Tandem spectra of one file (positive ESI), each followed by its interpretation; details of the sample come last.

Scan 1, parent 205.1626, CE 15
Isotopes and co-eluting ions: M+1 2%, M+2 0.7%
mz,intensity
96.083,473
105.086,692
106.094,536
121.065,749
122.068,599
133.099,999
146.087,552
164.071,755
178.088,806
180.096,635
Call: Neutral losses: C3H9N to 146.087. RT 20.0 min.

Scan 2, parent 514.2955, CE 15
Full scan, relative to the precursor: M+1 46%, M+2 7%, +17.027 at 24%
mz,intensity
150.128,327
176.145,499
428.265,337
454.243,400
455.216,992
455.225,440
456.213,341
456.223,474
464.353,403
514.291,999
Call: Neutral losses: C3H9N to 455.225. Low-mass fragments fit 150.128 C10H16N+. RT 20.0 min.

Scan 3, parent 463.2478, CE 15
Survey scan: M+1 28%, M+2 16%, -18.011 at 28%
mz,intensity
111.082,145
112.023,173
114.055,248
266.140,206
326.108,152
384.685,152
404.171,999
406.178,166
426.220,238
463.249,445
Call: Neutral losses: C3H9N to 404.171. Low-mass fragments fit 114.055 C5H8NO2+, 111.082 C7H11O+. RT 20.0 min.

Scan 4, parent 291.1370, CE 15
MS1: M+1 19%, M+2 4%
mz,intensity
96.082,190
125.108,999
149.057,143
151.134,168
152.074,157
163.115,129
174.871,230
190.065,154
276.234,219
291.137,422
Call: Low-mass fragments fit 125.108 C7H13N2+, 96.082 C6H10N+. Ranked ion formulas (unconfirmed): C12H23N2O4S+ 0.15. RT 20.1 min.

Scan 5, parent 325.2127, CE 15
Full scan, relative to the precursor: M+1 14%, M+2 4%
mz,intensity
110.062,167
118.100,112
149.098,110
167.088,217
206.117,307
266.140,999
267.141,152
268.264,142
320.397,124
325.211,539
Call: Neutral losses: C3H9N to 266.140. Ranked ion formulas (unconfirmed): C17H29N2O4+ 0.10. RT 20.1 min.

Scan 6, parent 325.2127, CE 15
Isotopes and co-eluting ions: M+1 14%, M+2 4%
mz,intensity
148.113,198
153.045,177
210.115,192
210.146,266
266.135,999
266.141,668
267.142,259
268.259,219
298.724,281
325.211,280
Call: Neutral losses: C3H9N to 266.141. RT 20.1 min.

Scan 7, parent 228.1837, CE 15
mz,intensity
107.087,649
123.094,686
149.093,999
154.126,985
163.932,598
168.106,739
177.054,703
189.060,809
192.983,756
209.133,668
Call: Unknown. The spectrum may be mixed. RT 20.1 min.

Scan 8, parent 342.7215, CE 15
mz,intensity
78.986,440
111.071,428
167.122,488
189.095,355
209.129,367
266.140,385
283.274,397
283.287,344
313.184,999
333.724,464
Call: No annotation. The spectrum may be mixed. RT 20.1 min.

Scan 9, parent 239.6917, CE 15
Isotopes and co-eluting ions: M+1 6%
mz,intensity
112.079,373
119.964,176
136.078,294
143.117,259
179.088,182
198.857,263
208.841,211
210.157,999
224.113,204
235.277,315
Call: No confident match or formula. RT 20.1 min.

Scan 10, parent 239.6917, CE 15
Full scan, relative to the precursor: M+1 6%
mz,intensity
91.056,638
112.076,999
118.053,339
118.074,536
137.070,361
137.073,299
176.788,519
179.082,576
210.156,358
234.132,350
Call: No confident match or formula. RT 20.1 min.

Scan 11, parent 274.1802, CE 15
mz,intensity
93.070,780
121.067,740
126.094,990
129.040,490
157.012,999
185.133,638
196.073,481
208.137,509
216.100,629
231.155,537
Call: Low-mass fragments fit 93.070 C7H9+. The spectrum may be mixed. RT 20.1 min.

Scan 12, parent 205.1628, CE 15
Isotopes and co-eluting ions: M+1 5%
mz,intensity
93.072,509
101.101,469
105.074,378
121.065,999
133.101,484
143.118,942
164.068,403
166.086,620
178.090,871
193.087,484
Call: Not annotated. RT 20.1 min.

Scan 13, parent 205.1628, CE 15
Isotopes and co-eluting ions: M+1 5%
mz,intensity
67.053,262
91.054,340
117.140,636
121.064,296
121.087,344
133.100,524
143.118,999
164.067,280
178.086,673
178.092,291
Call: Unassigned. RT 20.2 min.

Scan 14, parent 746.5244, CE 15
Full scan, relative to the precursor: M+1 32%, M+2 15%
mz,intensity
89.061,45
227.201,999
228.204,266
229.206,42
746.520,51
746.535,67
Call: Ion formula probably C36H76NO14+. The call may need more than this one scan. Confidence 0.58. RT 20.2 min.
Assigned peaks: 746.520 precursor | 227.201 C14H27O2+ | 89.061 C4H9O2+
Chance of each structure for C36H72O14 [M+NH4]+: CCCCCCCCCCCCOCCOCCOCCOCCOCCOCCOCCOCCOCCOCCOCCOCC(=O)O (0.30) | something else (0.70)

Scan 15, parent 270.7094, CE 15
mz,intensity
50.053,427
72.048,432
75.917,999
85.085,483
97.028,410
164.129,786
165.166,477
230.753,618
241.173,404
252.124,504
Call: No confident match or formula. The spectrum may be mixed. RT 20.2 min.

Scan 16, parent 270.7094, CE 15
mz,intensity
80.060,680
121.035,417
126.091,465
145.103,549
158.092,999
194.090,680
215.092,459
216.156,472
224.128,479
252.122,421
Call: Unassigned. The spectrum may be mixed. RT 20.2 min.

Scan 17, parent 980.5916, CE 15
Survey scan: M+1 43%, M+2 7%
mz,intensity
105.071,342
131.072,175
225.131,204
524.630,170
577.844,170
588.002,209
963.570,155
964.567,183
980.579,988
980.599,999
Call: Neutral losses: NH3 to 963.570. RT 20.2 min.

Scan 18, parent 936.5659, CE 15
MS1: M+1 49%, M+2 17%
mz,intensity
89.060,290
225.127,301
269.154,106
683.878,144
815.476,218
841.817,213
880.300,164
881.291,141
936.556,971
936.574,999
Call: Low-mass fragments fit 89.060 C4H9O2+. Often a marker: 89.060 (polyethylene glycol unit); isomers are possible. RT 20.2 min.

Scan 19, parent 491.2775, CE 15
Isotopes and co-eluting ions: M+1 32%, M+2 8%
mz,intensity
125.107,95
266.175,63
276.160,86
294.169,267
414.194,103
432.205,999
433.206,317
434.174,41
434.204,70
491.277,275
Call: Neutral losses: C3H9N to 432.205. Low-mass fragments fit 125.107 C7H13N2+. RT 20.2 min.

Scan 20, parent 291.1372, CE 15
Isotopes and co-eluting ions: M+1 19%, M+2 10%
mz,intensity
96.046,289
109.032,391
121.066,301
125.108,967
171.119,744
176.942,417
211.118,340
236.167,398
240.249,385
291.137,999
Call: Low-mass fragments fit 125.108 C7H13N2+, 96.046 C5H6NO+. RT 20.2 min.

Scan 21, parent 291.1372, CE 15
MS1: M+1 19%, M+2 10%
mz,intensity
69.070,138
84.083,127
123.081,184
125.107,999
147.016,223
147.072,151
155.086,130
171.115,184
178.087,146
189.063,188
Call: Low-mass fragments fit 125.107 C7H13N2+, 69.070 C5H9+. RT 20.3 min.

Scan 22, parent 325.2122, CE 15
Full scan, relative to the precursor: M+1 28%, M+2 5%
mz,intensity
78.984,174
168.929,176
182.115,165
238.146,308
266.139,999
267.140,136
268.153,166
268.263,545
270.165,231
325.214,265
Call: Neutral losses: C3H9N to 266.139. RT 20.3 min.

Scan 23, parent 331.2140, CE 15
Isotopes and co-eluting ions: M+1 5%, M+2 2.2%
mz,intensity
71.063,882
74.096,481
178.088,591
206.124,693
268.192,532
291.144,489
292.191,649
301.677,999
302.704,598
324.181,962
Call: Low-mass fragments fit 74.096 C4H12N+. RT 20.3 min.

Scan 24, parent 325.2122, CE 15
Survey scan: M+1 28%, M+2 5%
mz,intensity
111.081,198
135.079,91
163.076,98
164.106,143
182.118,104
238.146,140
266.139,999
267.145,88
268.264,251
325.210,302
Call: Neutral losses: C3H9N to 266.139. Ranked ion formulas (unconfirmed): C17H29N2O4+ 0.29. RT 20.3 min.

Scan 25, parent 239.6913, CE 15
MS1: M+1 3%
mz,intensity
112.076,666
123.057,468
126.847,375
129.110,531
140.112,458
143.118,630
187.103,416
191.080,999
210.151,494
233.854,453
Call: Unassigned. RT 20.3 min.

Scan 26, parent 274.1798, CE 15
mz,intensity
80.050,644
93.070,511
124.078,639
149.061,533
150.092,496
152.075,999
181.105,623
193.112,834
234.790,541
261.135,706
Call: Low-mass fragments fit 93.070 C7H9+, 80.050 C5H6N+. The spectrum may be mixed. RT 20.3 min.

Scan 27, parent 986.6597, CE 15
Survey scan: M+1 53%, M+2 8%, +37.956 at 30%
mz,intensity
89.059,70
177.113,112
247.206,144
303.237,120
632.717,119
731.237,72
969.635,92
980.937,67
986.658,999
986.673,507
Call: Neutral losses: NH3 to 969.635. Low-mass fragments fit 89.059 C4H9O2+. Often a marker: 89.059 (polyethylene glycol unit); isomers are possible. RT 20.3 min.

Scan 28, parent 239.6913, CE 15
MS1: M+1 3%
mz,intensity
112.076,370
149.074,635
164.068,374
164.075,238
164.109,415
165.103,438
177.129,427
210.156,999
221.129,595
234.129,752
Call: Unknown. RT 20.3 min.

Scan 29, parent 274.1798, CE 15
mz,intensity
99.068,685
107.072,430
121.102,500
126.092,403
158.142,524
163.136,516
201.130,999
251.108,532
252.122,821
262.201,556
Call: Low-mass fragments fit 121.102 C9H13+. The spectrum may be mixed. RT 20.3 min.

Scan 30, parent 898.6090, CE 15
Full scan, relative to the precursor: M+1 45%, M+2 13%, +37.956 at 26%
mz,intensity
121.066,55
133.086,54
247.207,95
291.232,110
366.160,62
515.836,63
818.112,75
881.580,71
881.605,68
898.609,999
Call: Neutral losses: NH3 to 881.580. RT 20.3 min.

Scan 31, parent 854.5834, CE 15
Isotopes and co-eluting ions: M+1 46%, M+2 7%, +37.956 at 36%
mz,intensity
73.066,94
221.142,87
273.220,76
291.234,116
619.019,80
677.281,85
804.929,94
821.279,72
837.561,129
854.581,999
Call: Neutral losses: NH3 to 837.561. Low-mass fragments fit 73.066 C4H9O+. RT 20.4 min.

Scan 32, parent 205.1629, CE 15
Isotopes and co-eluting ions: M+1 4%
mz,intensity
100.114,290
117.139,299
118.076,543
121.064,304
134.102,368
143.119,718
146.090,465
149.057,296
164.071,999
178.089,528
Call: Neutral losses: C3H9N to 146.090. RT 20.4 min.

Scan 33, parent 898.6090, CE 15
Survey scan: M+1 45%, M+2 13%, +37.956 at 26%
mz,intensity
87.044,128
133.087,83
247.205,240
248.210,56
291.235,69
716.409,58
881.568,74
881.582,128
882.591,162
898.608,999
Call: Neutral losses: NH3 to 881.582. Low-mass fragments fit 87.044 C4H7O2+. RT 20.4 min.

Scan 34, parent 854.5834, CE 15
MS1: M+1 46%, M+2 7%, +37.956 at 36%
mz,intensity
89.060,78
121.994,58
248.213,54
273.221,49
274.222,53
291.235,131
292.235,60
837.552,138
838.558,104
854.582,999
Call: Ion formula probably C43H84NO15+. The call may need more than this one scan. Confidence 0.68. RT 20.4 min.
Assigned peaks: 854.582 precursor | 837.552 C43H81O15+ | 273.221 C19H29O+ | 89.060 C4H9O2+

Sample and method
Instrument: Waters SYNAPT G2-S
